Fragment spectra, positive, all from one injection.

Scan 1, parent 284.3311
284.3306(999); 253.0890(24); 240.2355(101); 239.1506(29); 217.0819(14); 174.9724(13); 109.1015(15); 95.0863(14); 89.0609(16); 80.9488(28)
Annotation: Best ion formula, uncertain: C19H42N+. A better scan would help confirm this. Observed at 269 s.

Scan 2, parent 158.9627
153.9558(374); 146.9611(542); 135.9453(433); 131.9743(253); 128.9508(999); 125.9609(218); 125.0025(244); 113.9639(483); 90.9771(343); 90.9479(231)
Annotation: Likely inorganic or metal-containing ion. Observed at 288 s.

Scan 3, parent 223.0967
200.9719(194); 177.9560(131); 165.0544(100) = C9H9O3+; 159.9688(140); 155.9744(203); 150.0265(80); 149.0232(999) = C8H5O3+; 141.9585(108); 113.9639(142); 93.0702(82) = C7H9+
Annotation: [M+H]+ of C12H14O4; best candidate, uncertain: Diethyl phthalate, CCOC(=O)c1ccccc1C(=O)OCC. Likely class: Benzene and substituted derivatives. Observed at 238 s.
Possible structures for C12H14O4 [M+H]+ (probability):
  0.56 Diethyl phthalate, CCOC(=O)c1ccccc1C(=O)OCC
  0.44 not listed

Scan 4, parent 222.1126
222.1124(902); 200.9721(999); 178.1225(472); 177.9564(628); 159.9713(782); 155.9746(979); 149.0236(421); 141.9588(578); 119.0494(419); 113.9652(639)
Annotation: Best ion formula, uncertain: C12H16NO3+. The call may need more than this one scan. Much of the strong signal is not assigned to this ion. Observed at 256 s.

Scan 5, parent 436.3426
167.0339(170) = C8H7O4+; 150.0281(102); 149.0231(999) = C8H5O3+
Annotation: Composition C26H46NO4+; not identified further. Likely class: Benzene and substituted derivatives. A better scan would help confirm this. Observed at 240 s.
Possible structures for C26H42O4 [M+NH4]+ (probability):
  0.22 Dinonyl phthalate, CCCCCCCCCOC(=O)c1ccccc1C(=O)OCCCCCCCCC
  0.06 2-octadecoxycarbonylbenzoic acid, CCCCCCCCCCCCCCCCCCOC(=O)c1ccccc1C(=O)O
  0.04 2-(16-methylheptadecan-7-yloxycarbonyl)benzoic acid, CCCCCCC(CCCCCCCCC(C)C)OC(=O)c1ccccc1C(=O)O
  0.04 Octyl decyl phthalate, CCCCCCCCCCOC(=O)c1ccccc1C(=O)OCCCCCCCC
  0.03 2-(2-methylheptadecan-4-yloxycarbonyl)benzoic acid, CCCCCCCCCCCCCC(CC(C)C)OC(=O)c1ccccc1C(=O)O
  0.61 not listed

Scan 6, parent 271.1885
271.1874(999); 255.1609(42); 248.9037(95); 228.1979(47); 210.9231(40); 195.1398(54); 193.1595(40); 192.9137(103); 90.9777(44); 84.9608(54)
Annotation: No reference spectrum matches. No confident formula. Observed at 242 s.

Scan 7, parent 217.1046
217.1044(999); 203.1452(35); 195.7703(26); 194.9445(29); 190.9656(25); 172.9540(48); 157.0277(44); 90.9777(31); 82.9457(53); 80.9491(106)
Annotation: Likely inorganic or metal-containing ion. Observed at 283 s.

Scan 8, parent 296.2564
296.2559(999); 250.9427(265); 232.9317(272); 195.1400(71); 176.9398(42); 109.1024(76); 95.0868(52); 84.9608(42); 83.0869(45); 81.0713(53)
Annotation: Composition C16H35NNaO2+; not identified further. This ion alone may not settle the call. Observed at 255 s.

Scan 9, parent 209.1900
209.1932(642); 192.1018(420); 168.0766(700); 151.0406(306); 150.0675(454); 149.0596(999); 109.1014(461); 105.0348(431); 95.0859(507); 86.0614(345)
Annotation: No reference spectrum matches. No confident formula. Fragments with one fitting formula: 109.1014 C8H13+, 95.0859 C7H11+. Observed at 287 s.

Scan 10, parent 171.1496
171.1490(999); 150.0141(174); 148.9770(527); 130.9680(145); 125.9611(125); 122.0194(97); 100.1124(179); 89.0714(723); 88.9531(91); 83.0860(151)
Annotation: C9H19N2O+; most likely C9H18N2O as [M+H]+. No structure assigned. Observed at 260 s.

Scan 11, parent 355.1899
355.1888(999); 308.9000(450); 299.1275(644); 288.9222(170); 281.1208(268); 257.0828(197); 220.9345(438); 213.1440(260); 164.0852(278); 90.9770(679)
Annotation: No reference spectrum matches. No confident formula. Precursor loses C4H8 to 299.1275. Observed at 294 s.

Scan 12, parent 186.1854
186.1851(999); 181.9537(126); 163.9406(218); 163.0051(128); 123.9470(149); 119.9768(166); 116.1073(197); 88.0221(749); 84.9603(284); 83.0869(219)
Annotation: Best ion formula, uncertain: C11H24NO+. Much of the strong signal is not assigned to this ion. Observed at 293 s.

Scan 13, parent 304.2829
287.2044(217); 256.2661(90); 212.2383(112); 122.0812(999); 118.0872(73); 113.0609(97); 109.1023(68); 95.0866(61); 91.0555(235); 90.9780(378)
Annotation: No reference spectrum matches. No confident formula. Fragments with one fitting formula: 122.0812 C4H12NO3+. Observed at 281 s.

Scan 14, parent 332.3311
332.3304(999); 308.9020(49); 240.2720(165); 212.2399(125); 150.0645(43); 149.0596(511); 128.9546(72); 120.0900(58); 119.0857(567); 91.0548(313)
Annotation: Best ion formula, uncertain: C23H42N+. The call may need more than this one scan. Observed at 265 s.

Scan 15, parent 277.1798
277.1795(578) = C17H25O3+ (precursor); 236.1744(79); 235.1692(632) = C15H23O2+; 219.0593(62); 213.9256(263); 179.1100(52); 149.0233(999) = C8H5O3+; 95.0867(61) = C7H11+; 90.9778(84); 80.9492(246)
Annotation: Best ion formula, uncertain: C17H25O3+. Observed at 270 s.

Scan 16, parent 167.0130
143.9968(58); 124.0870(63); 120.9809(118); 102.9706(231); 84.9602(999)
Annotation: Likely inorganic or metal-containing ion. Observed at 287 s.

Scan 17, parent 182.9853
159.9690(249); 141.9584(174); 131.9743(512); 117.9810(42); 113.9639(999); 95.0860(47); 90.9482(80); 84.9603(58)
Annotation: Likely inorganic or metal-containing ion. Observed at 244 s.

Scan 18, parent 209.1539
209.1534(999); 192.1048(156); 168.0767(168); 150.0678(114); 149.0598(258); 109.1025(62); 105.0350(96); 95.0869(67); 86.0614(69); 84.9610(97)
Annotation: Composition C13H21O2+; not identified further. A better scan would help confirm this. Observed at 270 s.

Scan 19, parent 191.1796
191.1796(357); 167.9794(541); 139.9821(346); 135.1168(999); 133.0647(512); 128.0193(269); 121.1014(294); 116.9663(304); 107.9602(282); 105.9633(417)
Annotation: Composition C14H23+; not identified further. This ion alone may not settle the call. Much of the strong signal is not assigned to this ion. Observed at 281 s.

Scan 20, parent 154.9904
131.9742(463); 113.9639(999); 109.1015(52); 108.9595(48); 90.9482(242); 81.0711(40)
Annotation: Reads as iron adduct ion (FeC4H7N2O+). Observed at 242 s.

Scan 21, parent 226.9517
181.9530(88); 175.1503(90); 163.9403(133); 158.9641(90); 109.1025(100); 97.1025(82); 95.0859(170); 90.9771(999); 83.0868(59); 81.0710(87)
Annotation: Likely inorganic or metal-containing ion. Observed at 278 s.

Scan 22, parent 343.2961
241.2393(205); 240.2318(999) = C15H30NO+; 163.0755(126) = C10H11O2+; 105.0350(83)
Annotation: Composition C19H39N2O3+; not identified further. Likely class: Carboxylic acids and derivatives. A better scan would help confirm this. Observed at 254 s.

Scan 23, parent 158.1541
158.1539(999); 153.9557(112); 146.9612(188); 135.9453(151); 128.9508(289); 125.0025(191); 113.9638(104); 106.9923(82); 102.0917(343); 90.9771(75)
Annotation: Best ion formula, uncertain: C9H20NO+. Observed at 242 s.

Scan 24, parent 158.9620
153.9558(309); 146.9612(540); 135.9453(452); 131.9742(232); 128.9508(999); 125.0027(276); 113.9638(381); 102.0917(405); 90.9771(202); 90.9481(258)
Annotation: Likely inorganic or metal-containing ion. Observed at 241 s.

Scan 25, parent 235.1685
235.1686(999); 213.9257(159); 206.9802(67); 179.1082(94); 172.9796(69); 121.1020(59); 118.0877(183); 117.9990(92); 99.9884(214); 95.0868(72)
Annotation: Best ion formula, uncertain: C15H23O2+. A better scan would help confirm this. Observed at 294 s.

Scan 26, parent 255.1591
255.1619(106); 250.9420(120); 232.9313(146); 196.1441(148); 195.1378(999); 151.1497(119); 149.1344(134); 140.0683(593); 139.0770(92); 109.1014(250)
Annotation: C14H23O4+; most likely C14H22O4 as [M+H]+. No structure assigned. Observed at 254 s.

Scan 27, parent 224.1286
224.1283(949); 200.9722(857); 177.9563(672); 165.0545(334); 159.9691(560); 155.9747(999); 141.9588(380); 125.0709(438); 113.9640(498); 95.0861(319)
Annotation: Best ion formula, uncertain: C12H18NO3+. The call may need more than this one scan. Much of the strong signal is not assigned to this ion. Observed at 299 s.

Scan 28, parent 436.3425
167.0341(229) = C8H7O4+; 150.0282(78); 149.0233(999) = C8H5O3+
Annotation: C26H46NO4+; most likely C26H42O4 as [M+NH4]+. No structure assigned. Likely class: Benzene and substituted derivatives. Observed at 290 s.
Possible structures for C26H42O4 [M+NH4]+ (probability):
  0.10 Dinonyl phthalate, CCCCCCCCCOC(=O)c1ccccc1C(=O)OCCCCCCCCC
  0.03 dinonan-2-yl benzene-1,3-dicarboxylate, CCCCCCCC(C)OC(=O)c1cccc(C(=O)OC(C)CCCCCCC)c1
  0.03 Di(2,6-dimethyl-4-heptyl) phthalate, CC(C)CC(CC(C)C)OC(=O)c1ccccc1C(=O)OC(CC(C)C)CC(C)C
  0.84 not listed

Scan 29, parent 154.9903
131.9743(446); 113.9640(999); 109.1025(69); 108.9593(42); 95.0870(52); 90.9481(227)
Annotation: Reads as iron adduct ion (FeC4H7N2O+). Observed at 295 s.

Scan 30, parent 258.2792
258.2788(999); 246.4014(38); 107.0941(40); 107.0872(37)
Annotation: Best ion formula, uncertain: C16H36NO+. A better scan would help confirm this. Observed at 275 s.

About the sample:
Instrument: Q Exactive
Sample metadata: run type: blank
Data set: MS Group 4 Person 4.1 through 4.4
MassIVE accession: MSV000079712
